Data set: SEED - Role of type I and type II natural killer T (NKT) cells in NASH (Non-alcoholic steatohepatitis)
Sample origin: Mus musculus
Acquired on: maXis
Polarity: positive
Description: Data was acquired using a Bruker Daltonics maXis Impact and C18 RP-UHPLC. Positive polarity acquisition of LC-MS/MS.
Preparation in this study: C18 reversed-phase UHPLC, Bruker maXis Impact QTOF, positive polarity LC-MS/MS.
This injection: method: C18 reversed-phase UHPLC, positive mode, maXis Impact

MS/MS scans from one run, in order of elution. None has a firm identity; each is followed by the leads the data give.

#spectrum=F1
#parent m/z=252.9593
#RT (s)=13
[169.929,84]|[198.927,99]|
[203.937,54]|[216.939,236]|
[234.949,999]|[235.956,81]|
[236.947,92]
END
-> Reads as inorganic or metal-containing ion.

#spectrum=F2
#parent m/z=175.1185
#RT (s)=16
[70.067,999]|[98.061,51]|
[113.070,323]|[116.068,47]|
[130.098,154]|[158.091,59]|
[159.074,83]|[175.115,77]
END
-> Likely Arginine, NC(N)=NCCCC(N)C(=O)O (C6H14N4O2, [M+H]+).

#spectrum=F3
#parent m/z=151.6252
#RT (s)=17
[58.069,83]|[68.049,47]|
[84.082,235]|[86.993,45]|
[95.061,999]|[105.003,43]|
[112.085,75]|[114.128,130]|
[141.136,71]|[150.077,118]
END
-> No annotation.

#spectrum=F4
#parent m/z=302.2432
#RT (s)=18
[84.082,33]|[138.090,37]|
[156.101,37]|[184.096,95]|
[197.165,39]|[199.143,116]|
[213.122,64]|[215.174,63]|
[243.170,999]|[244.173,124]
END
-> Best ion formula, uncertain: C15H32N3O3+.
Annotated peaks: 243.170 C12H23N2O3+ (loss of C3H9N); 215.174 C11H23N2O2+ (loss of C4H9NO); 199.143 C10H19N2O2+ (loss of C5H13NO)

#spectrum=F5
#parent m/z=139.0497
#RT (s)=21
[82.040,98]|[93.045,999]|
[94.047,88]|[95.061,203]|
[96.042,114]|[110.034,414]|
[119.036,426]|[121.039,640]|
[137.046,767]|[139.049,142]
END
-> Likely Urocanic acid, O=C(O)C=Cc1cnc[nH]1 (C6H6N2O2, [M+H]+).
Candidates for C6H6N2O2 [M+H]+, with the chance of each: Urocanic acid, O=C(O)C=Cc1cnc[nH]1: 0.83; 2-(1H-pyrimidin-6-ylidene)acetic acid, O=C(O)C=C1C=CN=CN1: 0.06; something else: 0.11
Annotated peaks: 121.039 C6H5N2O+ (loss of H2O); 95.061 C5H7N2+ (loss of CO2); 93.045 C5H5N2+ (loss of CH2O2)

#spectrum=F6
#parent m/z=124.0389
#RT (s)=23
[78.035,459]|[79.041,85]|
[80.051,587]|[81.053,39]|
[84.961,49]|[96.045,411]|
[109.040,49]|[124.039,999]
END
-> Best ion formula, uncertain: C6H6NO2+. The call may need more than this one scan.

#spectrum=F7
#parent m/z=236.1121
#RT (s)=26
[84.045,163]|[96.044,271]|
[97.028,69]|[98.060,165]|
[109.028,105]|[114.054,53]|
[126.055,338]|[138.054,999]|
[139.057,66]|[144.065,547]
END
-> [M+H]+ of C9H17NO6; best candidate, uncertain: Methyl 2-acetamido-2-deoxy-glucopyranoside, COC1OC(CO)C(O)C(O)C1NC(C)=O. Class: Organooxygen compounds.
Candidates for C9H17NO6 [M+H]+, with the chance of each: Methyl 2-acetamido-2-deoxy-glucopyranoside, COC1OC(CO)C(O)C(O)C1NC(C)=O: 0.53; COC1C(O)C(CO)OC(O)C1NC(C)=O: 0.12; something else: 0.35
Annotated peaks: 144.065 C6H10NO3+ (loss of C3H8O3); 138.054 C7H8NO2+ (loss of C2H10O4); 126.055 C6H8NO2+ (loss of C3H10O4); 114.054 C5H8NO2+ (loss of C4H10O4); 109.028 C6H5O2+ (loss of C3H13NO4); 98.060 C5H8NO+ (loss of C4H10O5); 97.028 C5H5O2+ (loss of C4H13NO4); 96.044 C5H6NO+ (loss of C4H12O5); 84.045 C4H6NO+ (loss of C5H12O5)

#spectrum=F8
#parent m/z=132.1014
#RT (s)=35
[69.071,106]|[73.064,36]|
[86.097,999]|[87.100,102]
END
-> Tentatively Isoleucine, CCC(C)C(N)C(=O)O or a related isomer (C6H13NO2, [M+H]+). A better scan would help confirm this.
Candidates for C6H13NO2 [M+H]+, with the chance of each: Isoleucine, CCC(C)C(N)C(=O)O: 0.57; something else: 0.43
Annotated peaks: 86.097 C5H12N+ (loss of CH2O2)

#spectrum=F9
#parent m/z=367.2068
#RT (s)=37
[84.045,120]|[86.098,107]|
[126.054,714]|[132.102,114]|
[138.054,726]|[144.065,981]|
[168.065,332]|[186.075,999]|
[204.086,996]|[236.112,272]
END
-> Fragments with one fitting formula: 144.065 C6H10NO3+, 132.102 C6H14NO2+, 84.045 C4H6NO+. Formula candidates: C15H31N2O8+ (score 0.32, explains 88%).

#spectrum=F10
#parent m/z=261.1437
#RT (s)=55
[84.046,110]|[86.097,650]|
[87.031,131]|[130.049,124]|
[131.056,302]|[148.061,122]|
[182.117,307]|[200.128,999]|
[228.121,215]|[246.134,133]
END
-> Best ion formula, uncertain: C11H21N2O5+.
Annotated peaks: 200.128 C10H18NO3+ (loss of CH3NO2); 182.117 C10H16NO2+ (loss of CH5NO3); 148.061 C5H10NO4+ (loss of C6H11NO); 130.049 C5H8NO3+ (loss of C6H13NO2); 86.097 C5H12N+ (loss of C6H9NO5)

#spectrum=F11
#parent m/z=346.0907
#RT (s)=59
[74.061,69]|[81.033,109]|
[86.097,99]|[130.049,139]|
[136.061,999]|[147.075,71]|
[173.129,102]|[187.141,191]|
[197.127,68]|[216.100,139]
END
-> Ion C11H17N5O6P+, likely [M+H]+ of C11H16N5O6P; structure open.
Candidates for C11H16N5O6P [M+H]+, with the chance of each: COC1CC(n2cnc3c(N)ncnc32)OC1COP(=O)(O)O: 0.18; COP(=O)(O)OCC1OC(n2cnc3c(N)ncnc32)CC1O: 0.14; something else: 0.68
Annotated peaks: 197.127 C10H17N2O2+ (loss of CN3O4P); 147.075 C5H11N2O3+ (loss of C6H6N3O3P); 130.049 C5H8NO3+; 86.097 C5H12N+; 81.033 C5H5O+

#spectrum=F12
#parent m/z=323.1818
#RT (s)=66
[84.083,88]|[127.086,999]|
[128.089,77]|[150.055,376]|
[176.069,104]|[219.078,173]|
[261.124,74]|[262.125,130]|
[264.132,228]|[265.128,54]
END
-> Best ion formula, uncertain: C14H23N6O3+.
Annotated peaks: 265.128 C12H17N4O3+ (loss of C2H6N2); 264.132 C11H16N6O2+•; 176.069 C8H8N4O+•; 150.055 C8H8NO2+ (loss of C6H15N5O); 127.086 C6H11N2O+ (loss of C8H12N4O2)

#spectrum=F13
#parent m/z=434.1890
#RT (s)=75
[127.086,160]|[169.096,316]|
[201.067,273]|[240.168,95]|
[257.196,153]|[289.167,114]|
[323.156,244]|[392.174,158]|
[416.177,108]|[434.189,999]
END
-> Ion C17H32N5O4S2+, likely [M+H]+ of C17H31N5O4S2; structure open. A better scan would help confirm this.
Annotated peaks: 434.189 C17H32N5O4S2+ precursor; 416.177 C17H30N5O3S2+ (loss of H2O); 323.156 C12H27N4O2S2+ (loss of C5H5NO2); 289.167 C12H25N4O2S+ (loss of C5H7NO2S); 257.196 C12H25N4O2+ (loss of C5H7NO2S2); 169.096 C8H13N2O2+; 127.086 C6H11N2O+

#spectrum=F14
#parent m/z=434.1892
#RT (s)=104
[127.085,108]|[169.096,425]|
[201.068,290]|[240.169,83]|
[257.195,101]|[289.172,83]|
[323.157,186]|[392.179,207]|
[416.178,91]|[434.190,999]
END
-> Ion C17H32N5O4S2+, likely [M+H]+ of C17H31N5O4S2; structure open.
Annotated peaks: 434.190 C17H32N5O4S2+ precursor; 416.178 C17H30N5O3S2+ (loss of H2O); 257.195 C12H25N4O2+ (loss of C5H7NO2S2); 240.169 C12H22N3O2+ (loss of C5H10N2O2S2); 169.096 C8H13N2O2+; 127.085 C6H11N2O+

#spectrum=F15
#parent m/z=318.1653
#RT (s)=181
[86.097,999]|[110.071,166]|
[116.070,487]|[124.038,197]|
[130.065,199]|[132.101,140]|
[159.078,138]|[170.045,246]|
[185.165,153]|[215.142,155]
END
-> Best ion formula, uncertain: C13H24N3O6+. A better scan would help confirm this.
Candidates for C13H23N3O6 [M+H]+, with the chance of each: Leu-Asp-Ala, CC(C)CC(N)C(=O)NC(CC(=O)O)C(=O)NC(C)C(=O)O: 0.11; Leu-Glu-Gly, CC(C)CC(N)C(=O)NC(CCC(=O)O)C(=O)NCC(=O)O: 0.11; Ile-Asp-Ala, CCC(C)C(N)C(=O)NC(CC(=O)O)C(=O)NC(C)C(=O)O: 0.08; Ile-Glu-Gly, CCC(C)C(N)C(=O)NC(CCC(=O)O)C(=O)NCC(=O)O: 0.04; Ile-Ala-Asp, CCC(C)C(N)C(=O)NC(C)C(=O)NC(CC(=O)O)C(=O)O: 0.04; something else: 0.62
Annotated peaks: 185.165 C10H21N2O+ (loss of C3H3NO5); 170.045 C7H8NO4+ (loss of C6H16N2O2); 159.078 C9H9N3+•; 132.101 C6H14NO2+ (loss of C7H10N2O4); 130.065 C9H8N+ (loss of C4H16N2O6); 124.038 C6H6NO2+ (loss of C7H18N2O4); 116.070 C5H10NO2+; 110.071 C5H8N3+; 86.097 C5H12N+

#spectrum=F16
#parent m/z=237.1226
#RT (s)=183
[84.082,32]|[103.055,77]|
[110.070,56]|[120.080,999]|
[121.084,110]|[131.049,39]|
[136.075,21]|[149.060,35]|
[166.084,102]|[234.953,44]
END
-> Ion C12H17N2O3+, likely [M+H]+ of C12H16N2O3; structure open. A better scan would help confirm this.

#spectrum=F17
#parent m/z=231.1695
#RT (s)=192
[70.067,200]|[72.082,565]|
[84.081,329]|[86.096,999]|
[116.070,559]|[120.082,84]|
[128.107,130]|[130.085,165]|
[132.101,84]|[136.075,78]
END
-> Ion C11H23N2O3+, likely [M+H]+ of C11H22N2O3; structure open. Class: Carboxylic acids and derivatives. A better scan would help confirm this.
Annotated peaks: 136.075 C8H10NO+ (loss of C3H13NO2); 132.101 C6H14NO2+ (loss of C5H9NO); 128.107 C7H14NO+ (loss of C4H9NO2); 116.070 C5H10NO2+ (loss of C6H13NO); 86.096 C5H12N+ (loss of C6H11NO3); 84.081 C5H10N+ (loss of C6H13NO3)

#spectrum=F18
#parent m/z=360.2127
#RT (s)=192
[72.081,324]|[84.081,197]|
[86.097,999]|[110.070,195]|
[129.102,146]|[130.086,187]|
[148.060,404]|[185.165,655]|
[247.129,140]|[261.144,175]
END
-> Tentatively Leu-Val-Glu, CC(C)CC(N)C(=O)NC(C(=O)NC(CCC(=O)O)C(=O)O)C(C)C or a related isomer (C16H29N3O6, [M+H]+). Class: Polypeptides.
Candidates for C16H29N3O6 [M+H]+, with the chance of each: Leu-Val-Glu, CC(C)CC(N)C(=O)NC(C(=O)NC(CCC(=O)O)C(=O)O)C(C)C: 0.08; Ile-Val-Glu, CCC(C)C(N)C(=O)NC(C(=O)NC(CCC(=O)O)C(=O)O)C(C)C: 0.06; something else: 0.86
Annotated peaks: 261.144 C11H21N2O5+ (loss of C5H9NO); 247.129 C10H19N2O5+ (loss of C6H11NO); 185.165 C10H21N2O+ (loss of C6H9NO5); 148.060 C5H10NO4+; 130.086 C6H12NO2+; 129.102 C6H13N2O+; 110.070 C5H8N3+; 86.097 C5H12N+; 84.081 C5H10N+; 72.081 C4H10N+

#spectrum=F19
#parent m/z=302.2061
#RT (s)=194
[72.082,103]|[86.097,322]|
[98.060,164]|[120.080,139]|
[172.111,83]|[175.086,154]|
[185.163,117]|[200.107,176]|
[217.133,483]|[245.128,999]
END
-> Best ion formula, uncertain: C14H28N3O4+. Much of the strong signal is not assigned to this ion.

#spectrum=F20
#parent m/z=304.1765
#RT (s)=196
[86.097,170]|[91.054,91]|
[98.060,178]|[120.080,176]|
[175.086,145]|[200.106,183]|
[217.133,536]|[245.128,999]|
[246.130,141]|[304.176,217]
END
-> Likely N=C(N)NCCCC1NC(=O)C(Cc2ccccc2)NC1=O or a close isomer (C15H21N5O2, [M+H]+).
Candidates for C15H21N5O2 [M+H]+, with the chance of each: N=C(N)NCCCC1NC(=O)C(Cc2ccccc2)NC1=O: 0.74; something else: 0.26
Annotated peaks: 304.176 C15H22N5O2+ precursor; 245.128 C14H17N2O2+ (loss of CH5N3); 217.133 C13H17N2O+ (loss of C2H5N3O); 200.106 C13H14NO+ (loss of C2H8N4O); 175.086 C10H11N2O+ (loss of C5H11N3O); 98.060 C5H8NO+; 91.054 C7H7+; 86.097 C5H12N+

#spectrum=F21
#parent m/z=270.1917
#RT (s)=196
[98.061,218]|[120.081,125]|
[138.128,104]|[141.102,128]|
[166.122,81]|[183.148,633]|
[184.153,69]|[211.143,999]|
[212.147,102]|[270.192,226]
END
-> Tentatively cyclo(L-Leu-Arg), CC(C)CC1NC(=O)C(CCCNC(=N)N)NC1=O or a related isomer (C12H23N5O2, [M+H]+).
Candidates for C12H23N5O2 [M+H]+, with the chance of each: cyclo(L-Leu-Arg), CC(C)CC1NC(=O)C(CCCNC(=N)N)NC1=O: 0.60; CCC(C)C1NC(=O)C(CCCNC(=N)N)NC1=O (in silico): 0.05; something else: 0.35
Annotated peaks: 270.192 C12H24N5O2+ precursor; 211.143 C11H19N2O2+ (loss of CH5N3); 183.148 C10H19N2O+ (loss of C2H5N3O); 166.122 C10H16NO+ (loss of C2H8N4O); 141.102 C7H13N2O+ (loss of C5H11N3O); 138.128 C9H16N+ (loss of C3H8N4O2); 98.061 C5H8NO+ (loss of C7H16N4O)

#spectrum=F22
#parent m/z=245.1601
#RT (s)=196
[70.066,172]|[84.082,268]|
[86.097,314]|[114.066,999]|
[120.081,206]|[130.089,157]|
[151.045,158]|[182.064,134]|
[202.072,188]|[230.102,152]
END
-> Ion C10H21N4O3+, likely [M+H]+ of C10H20N4O3; structure open. A better scan would help confirm this.
Candidates for C10H20N4O3 [M+H]+, with the chance of each: CCC(C)C(NC(=O)CN(C)C(=N)N)C(=O)O: 0.10; CC(C)CC(NC(=O)CN(C)C(=N)N)C(=O)O: 0.09; something else: 0.81
Annotated peaks: 114.066 C4H8N3O+ (loss of C6H13NO2); 86.097 C5H12N+ (loss of C5H9N3O3)

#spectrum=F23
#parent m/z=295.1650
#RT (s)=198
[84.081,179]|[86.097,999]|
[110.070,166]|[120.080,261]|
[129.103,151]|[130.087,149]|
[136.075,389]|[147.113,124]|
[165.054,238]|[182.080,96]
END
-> Tentatively H-Leu-Tyr-OH, CC(C)CC(N)C(=O)NC(Cc1ccc(O)cc1)C(=O)O or a related isomer (C15H22N2O4, [M+H]+).
Candidates for C15H22N2O4 [M+H]+, with the chance of each: H-Leu-Tyr-OH, CC(C)CC(N)C(=O)NC(Cc1ccc(O)cc1)C(=O)O: 0.53; Ile-Tyr, CCC(C)C(N)C(=O)NC(Cc1ccc(O)cc1)C(=O)O: 0.09; something else: 0.38
Annotated peaks: 182.080 C9H12NO3+ (loss of C6H11NO); 165.054 C9H9O3+ (loss of C6H14N2O); 147.113 C6H15N2O2+ (loss of C9H8O2); 136.075 C8H10NO+ (loss of C7H13NO3); 129.103 C6H13N2O+ (loss of C9H10O3); 86.097 C5H12N+; 84.081 C5H10N+

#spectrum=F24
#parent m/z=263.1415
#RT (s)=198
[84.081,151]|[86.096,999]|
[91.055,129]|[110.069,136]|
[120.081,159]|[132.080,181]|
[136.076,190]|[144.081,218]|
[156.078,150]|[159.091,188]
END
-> Tentatively H-Ile-Met-OH, CCC(C)C(N)C(=O)NC(CCSC)C(=O)O or a related isomer (C11H22N2O3S, [M+H]+).
Annotated peaks: 159.091 C10H11N2+ (loss of CH12O3S); 144.081 C10H10N+ (loss of CH13NO3S); 136.076 C8H10NO+ (loss of C3H13NO2S); 132.080 C9H10N+ (loss of C2H13NO3S); 86.096 C5H12N+ (loss of C6H11NO3S); 84.081 C5H10N+ (loss of C6H13NO3S)

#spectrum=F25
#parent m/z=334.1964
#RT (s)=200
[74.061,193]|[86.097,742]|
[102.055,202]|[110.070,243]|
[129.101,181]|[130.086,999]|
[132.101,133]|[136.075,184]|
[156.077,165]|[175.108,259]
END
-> Fragments with one fitting formula: 110.070 C5H8N3+, 102.055 C4H8NO2+, 86.097 C5H12N+. Often a marker: 110.070 (histidine immonium), 86.097 (leucine or isoleucine immonium); isomers are possible. Formula candidates: C14H28N3O6+ (score 0.18, explains 73%).

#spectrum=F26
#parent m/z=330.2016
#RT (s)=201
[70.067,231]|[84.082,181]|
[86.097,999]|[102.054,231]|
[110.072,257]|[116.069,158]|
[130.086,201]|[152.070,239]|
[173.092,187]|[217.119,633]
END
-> Ion C15H28N3O5+, likely [M+H]+ of C15H27N3O5; structure open.
Candidates for C15H27N3O5 [M+H]+, with the chance of each: Ile-Pro-Thr, CCC(C)C(N)C(=O)N1CCCC1C(=O)NC(C(=O)O)C(C)O: 0.05; Ile-Thr-Pro, CCC(C)C(N)C(=O)NC(C(=O)N1CCCC1C(=O)O)C(C)O: 0.04; Leu-Pro-Thr, CC(C)CC(N)C(=O)N1CCCC1C(=O)NC(C(=O)O)C(C)O: 0.04; something else: 0.87
Annotated peaks: 217.119 C9H17N2O4+ (loss of C6H11NO); 173.092 C7H13N2O3+ (loss of C8H15NO2); 152.070 C8H10NO2+ (loss of C7H18N2O3); 130.086 C6H12NO2+; 102.054 C4H8NO2+; 86.097 C5H12N+

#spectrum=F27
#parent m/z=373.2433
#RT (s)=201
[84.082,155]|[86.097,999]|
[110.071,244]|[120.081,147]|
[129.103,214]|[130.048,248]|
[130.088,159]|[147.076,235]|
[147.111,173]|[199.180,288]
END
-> Ion C17H33N4O5+, likely [M+H]+ of C17H32N4O5; structure open.
Annotated peaks: 199.180 C11H23N2O+ (loss of C6H10N2O4); 147.111 C6H15N2O2+; 147.076 C5H11N2O3+; 129.103 C6H13N2O+; 110.071 C5H8N3+; 86.097 C5H12N+

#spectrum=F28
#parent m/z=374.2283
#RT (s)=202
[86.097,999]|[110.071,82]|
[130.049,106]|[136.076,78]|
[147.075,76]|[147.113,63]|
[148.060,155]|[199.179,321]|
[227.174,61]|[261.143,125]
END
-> Tentatively Ile-Ile-Glu, CCC(C)C(N)C(=O)NC(C(=O)NC(CCC(=O)O)C(=O)O)C(C)CC or a related isomer (C17H31N3O6, [M+H]+).
Candidates for C17H31N3O6 [M+H]+, with the chance of each: Ile-Ile-Glu, CCC(C)C(N)C(=O)NC(C(=O)NC(CCC(=O)O)C(=O)O)C(C)CC: 0.16; Leu-Leu-Glu, CC(C)CC(N)C(=O)NC(CC(C)C)C(=O)NC(CCC(=O)O)C(=O)O: 0.10; Ile-Leu-Glu, CCC(C)C(N)C(=O)NC(CC(C)C)C(=O)NC(CCC(=O)O)C(=O)O: 0.07; Leu-Ile-Glu, CCC(C)C(NC(=O)C(N)CC(C)C)C(=O)NC(CCC(=O)O)C(=O)O: 0.05; something else: 0.62
Annotated peaks: 261.143 C11H21N2O5+ (loss of C6H11NO); 227.174 C12H23N2O2+ (loss of C5H9NO4); 199.179 C11H23N2O+ (loss of C6H9NO5); 148.060 C5H10NO4+; 147.113 C6H15N2O2+; 147.075 C5H11N2O3+; 130.049 C5H8NO3+; 110.071 C5H8N3+; 86.097 C5H12N+

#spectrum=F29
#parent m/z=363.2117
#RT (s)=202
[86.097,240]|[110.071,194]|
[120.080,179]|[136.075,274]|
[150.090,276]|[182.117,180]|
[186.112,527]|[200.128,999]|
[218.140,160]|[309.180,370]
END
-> Mass differences fit 3 H2O to 309.180. Formula candidates: C16H31N2O7+ (score 0.84, explains 83%). Top candidate: [M+H]+ of C16H30N2O7. Under C16H31N2O7+: fragments: 309.180 C16H25N2O4+, 200.128 C10H18NO3+, 186.112 C9H16NO3+, 182.117 C10H16NO2+, 150.090 C9H12NO+, 136.075 C8H10NO+.

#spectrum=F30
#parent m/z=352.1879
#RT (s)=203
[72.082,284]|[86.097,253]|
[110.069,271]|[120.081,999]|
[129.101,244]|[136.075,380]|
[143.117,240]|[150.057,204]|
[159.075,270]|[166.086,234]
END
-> Best ion formula, uncertain: C17H26N3O5+.
Candidates for C17H25N3O5 [M+H]+, with the chance of each: Gly-Leu-Tyr, CC(C)CC(NC(=O)CN)C(=O)NC(Cc1ccc(O)cc1)C(=O)O: 0.15; Val-Ala-Tyr, CC(NC(=O)C(N)C(C)C)C(=O)NC(Cc1ccc(O)cc1)C(=O)O: 0.04; something else: 0.81
Annotated peaks: 166.086 C9H12NO2+ (loss of C8H14N2O3); 159.075 C6H11N2O3+ (loss of C11H15NO2); 143.117 C7H15N2O+; 136.075 C8H10NO+; 86.097 C5H12N+

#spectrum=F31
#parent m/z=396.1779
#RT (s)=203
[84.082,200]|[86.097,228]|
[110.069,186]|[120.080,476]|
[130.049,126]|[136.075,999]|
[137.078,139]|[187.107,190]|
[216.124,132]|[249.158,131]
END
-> Best ion formula, uncertain: C18H26N3O7+.
Annotated peaks: 249.158 C14H21N2O2+ (loss of C4H5NO5); 216.124 C10H18NO4+ (loss of C8H8N2O3); 187.107 C8H15N2O3+; 136.075 C8H10NO+; 130.049 C5H8NO3+; 86.097 C5H12N+

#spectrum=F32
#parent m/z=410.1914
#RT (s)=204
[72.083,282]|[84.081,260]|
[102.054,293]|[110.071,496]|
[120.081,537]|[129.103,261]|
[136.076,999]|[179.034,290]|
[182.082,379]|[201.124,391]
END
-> Ion C19H28N3O7+, likely [M+H]+ of C19H27N3O7; structure open.
Candidates for C19H27N3O7 [M+H]+, with the chance of each: Val-Glu-Tyr, CC(C)C(N)C(=O)NC(CCC(=O)O)C(=O)NC(Cc1ccc(O)cc1)C(=O)O: 0.10; Glu-Tyr-Val, CC(C)C(NC(=O)C(Cc1ccc(O)cc1)NC(=O)C(N)CCC(=O)O)C(=O)O: 0.06; Glu-Val-Tyr, CC(C)C(NC(=O)C(N)CCC(=O)O)C(=O)NC(Cc1ccc(O)cc1)C(=O)O: 0.03; something else: 0.81
Annotated peaks: 201.124 C9H17N2O3+; 179.034 C9H7O4+; 136.076 C8H10NO+; 129.103 C6H13N2O+; 110.071 C5H8N3+; 102.054 C4H8NO2+; 84.081 C5H10N+

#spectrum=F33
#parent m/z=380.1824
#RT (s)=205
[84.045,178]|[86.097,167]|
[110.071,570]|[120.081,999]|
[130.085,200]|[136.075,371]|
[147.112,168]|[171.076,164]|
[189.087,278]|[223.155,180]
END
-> Ion C18H26N3O6+, likely [M+H]+ of C18H25N3O6; structure open.
Candidates for C18H25N3O6 [M+H]+, with the chance of each: Val-Phe-Asp, CC(C)C(N)C(=O)NC(Cc1ccccc1)C(=O)NC(CC(=O)O)C(=O)O: 0.20; something else: 0.80
Annotated peaks: 223.155 C13H21NO2+•; 189.087 C7H13N2O4+ (loss of C11H13NO2); 171.076 C7H11N2O3+; 147.112 C6H15N2O2+; 136.075 C8H10NO+; 130.085 C6H12NO2+; 110.071 C5H8N3+; 84.045 C4H6NO+

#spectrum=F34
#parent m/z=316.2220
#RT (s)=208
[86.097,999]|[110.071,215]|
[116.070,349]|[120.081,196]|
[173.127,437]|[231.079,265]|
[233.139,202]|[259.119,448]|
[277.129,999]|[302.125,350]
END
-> Best ion formula, uncertain: C15H30N3O4+.
Annotated peaks: 233.139 C14H19NO2+•; 173.127 C8H17N2O2+ (loss of C7H13NO2); 116.070 C5H10NO2+; 110.071 C5H8N3+; 86.097 C5H12N+
